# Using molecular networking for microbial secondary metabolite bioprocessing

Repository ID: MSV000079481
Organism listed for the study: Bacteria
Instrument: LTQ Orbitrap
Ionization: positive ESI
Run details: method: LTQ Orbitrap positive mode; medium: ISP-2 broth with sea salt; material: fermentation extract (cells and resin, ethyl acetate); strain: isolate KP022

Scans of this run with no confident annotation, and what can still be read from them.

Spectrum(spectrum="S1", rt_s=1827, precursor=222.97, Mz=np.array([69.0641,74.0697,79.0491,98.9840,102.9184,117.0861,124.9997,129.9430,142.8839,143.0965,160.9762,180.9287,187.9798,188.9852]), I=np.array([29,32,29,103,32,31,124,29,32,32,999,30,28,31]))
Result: Reads as calcium adduct ion (CaC8H6NO2Cl+).

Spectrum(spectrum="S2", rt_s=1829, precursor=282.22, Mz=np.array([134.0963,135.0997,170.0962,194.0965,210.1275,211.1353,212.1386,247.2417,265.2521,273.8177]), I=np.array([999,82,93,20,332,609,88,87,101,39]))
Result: Fragments with one fitting formula: 170.0962 C12H12N+, 134.0963 C9H12N+.

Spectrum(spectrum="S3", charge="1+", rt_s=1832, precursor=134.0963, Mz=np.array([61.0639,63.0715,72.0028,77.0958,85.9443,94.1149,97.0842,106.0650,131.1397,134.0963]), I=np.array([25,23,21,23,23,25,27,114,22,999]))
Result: Fragments with one fitting formula: 106.0650 C7H8N+.

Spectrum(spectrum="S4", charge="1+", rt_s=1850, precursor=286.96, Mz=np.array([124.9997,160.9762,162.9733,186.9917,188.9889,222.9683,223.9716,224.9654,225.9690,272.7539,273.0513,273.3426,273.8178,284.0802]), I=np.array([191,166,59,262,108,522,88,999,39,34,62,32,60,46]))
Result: Reads as inorganic or metal-containing ion.

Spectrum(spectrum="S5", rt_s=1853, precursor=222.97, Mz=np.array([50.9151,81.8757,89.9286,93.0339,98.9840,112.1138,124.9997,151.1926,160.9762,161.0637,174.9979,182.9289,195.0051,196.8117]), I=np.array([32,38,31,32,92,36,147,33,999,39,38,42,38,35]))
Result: Reads as calcium adduct ion (CaC8H6NO2Cl+).

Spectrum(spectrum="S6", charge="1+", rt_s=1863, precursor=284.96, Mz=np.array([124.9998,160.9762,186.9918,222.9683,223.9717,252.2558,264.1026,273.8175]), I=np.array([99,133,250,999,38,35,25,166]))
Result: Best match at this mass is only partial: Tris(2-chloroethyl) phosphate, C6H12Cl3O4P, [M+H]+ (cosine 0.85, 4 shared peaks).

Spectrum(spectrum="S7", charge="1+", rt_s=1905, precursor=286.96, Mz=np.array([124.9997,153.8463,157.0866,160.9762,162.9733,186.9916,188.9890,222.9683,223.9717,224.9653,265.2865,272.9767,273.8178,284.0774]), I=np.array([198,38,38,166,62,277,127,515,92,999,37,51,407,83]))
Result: Reads as inorganic or metal-containing ion.

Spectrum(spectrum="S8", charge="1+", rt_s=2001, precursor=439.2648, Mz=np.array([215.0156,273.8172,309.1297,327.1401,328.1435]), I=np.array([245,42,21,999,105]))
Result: Unassigned.
